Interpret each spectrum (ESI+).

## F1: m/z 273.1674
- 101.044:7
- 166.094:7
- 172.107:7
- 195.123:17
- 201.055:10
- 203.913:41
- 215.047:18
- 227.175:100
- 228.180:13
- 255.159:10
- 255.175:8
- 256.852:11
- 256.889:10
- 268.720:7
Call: Best ion formula, uncertain: C12H26NaO5+. Another ion of the same compound would help confirm this. Much of the strong signal is not assigned to this ion. Elutes at 421 s.

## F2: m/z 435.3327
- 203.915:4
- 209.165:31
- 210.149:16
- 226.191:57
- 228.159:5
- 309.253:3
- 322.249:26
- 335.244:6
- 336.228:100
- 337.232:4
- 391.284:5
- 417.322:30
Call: Best ion formula, uncertain: C24H43N4O3+. Another ion of the same compound would help confirm this. Elutes at 436 s.
Peaks: 417.322: C24H41N4O2+ (H2O lost) | 336.228: C18H30N3O3+ (C6H13N lost) | 335.244: C18H31N4O2+ | 322.249: C18H32N3O2+ | 228.159: C12H22NO3+ | 226.191: C12H24N3O+ | 210.149: C12H20NO2+ | 209.165: C12H21N2O+

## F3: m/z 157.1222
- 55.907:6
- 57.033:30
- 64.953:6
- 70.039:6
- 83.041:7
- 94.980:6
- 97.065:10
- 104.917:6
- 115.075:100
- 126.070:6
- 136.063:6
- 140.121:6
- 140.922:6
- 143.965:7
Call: Likely formula C9H16O2 ([M+H]+, ion C9H17O2+). Elutes at 827 s.
Peaks: 115.075: C6H11O2+ (C3H6 lost) | 97.065: C6H9O+ (C3H8O lost) | 57.033: C3H5O+

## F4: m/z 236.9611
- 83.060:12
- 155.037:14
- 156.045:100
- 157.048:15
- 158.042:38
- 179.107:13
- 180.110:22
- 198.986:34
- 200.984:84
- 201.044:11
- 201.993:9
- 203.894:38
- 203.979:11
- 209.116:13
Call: Mass differences fit HCl to 200.984. Formula: undetermined. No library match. Elutes at 902 s.

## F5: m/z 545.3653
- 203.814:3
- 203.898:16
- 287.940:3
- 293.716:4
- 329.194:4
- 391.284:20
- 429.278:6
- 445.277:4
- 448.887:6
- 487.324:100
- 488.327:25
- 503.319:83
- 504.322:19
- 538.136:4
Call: Mass differences fit C3H6 to 503.319. Candidate ion formulas, none certain: C33H53O4S+ 0.17. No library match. Elutes at 1156 s.

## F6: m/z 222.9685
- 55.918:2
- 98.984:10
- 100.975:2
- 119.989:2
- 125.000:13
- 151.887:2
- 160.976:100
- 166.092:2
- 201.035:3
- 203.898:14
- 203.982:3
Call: Best ion formula, uncertain: C4H10Cl2O4P+. Possibly formed in the source. Elutes at 1228 s.

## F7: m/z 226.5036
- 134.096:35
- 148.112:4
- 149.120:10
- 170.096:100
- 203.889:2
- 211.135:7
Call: Formula: undetermined. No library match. Elutes at 1576 s.

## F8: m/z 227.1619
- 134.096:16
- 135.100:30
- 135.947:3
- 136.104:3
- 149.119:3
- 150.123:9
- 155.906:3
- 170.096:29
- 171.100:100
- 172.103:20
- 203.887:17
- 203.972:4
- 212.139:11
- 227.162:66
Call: Best ion formula, uncertain: C16H20N+. What was isolated is the M+1 isotope of that ion. Elutes at 1583 s.

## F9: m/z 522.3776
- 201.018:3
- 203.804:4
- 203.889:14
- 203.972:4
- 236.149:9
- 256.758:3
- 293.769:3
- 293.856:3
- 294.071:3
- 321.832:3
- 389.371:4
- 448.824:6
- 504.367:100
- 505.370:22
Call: Mass differences fit H2O to 504.367. Candidate ion formulas, none certain: C30H52NO6+ 0.67. If right, neutral C30H51NO6, [M+H]+. Under C30H52NO6+: fragment formulas: 504.367 C30H50NO5+, 236.149 C10H22NO5+. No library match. Elutes at 1875 s.

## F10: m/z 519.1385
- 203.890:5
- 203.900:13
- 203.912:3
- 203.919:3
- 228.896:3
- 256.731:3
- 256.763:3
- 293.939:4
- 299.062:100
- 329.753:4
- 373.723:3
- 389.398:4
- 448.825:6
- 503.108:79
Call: Reads as siloxane background ion. A better scan would help confirm this. Elutes at 2049 s.

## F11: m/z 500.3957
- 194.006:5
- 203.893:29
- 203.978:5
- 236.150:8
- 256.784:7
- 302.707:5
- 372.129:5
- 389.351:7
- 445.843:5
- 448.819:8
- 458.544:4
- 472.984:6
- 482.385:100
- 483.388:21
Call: Mass differences fit H2O to 482.385. Candidate ion formulas, none certain: C28H54NO6+ 0.41. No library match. Elutes at 2097 s.

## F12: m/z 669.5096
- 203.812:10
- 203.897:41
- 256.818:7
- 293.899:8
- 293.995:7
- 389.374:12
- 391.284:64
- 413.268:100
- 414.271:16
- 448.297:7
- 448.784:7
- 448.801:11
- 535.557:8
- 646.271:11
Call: Best ion formula, uncertain: C42H69O6+. Elutes at 2153 s.
Peaks: 413.268: C26H37O4+ | 391.284: C24H39O4+

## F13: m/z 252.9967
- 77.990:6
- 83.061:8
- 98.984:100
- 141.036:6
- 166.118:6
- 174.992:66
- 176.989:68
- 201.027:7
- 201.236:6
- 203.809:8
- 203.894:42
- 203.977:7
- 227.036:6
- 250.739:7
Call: Formula: undetermined. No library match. Elutes at 2413 s.

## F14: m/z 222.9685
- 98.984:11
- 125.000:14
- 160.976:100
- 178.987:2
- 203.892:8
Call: Best ion formula, uncertain: C4H10Cl2O4P+. Likely class: Organic phosphoric acids and derivatives. Possibly formed in the source. Elutes at 2421 s.

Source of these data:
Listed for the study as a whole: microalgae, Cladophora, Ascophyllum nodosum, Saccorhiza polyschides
MS platform: LTQ Orbitrap
Strain: CCAP 211-21A
Extract: ethyl acetate
Material: microalgal culture extract
Data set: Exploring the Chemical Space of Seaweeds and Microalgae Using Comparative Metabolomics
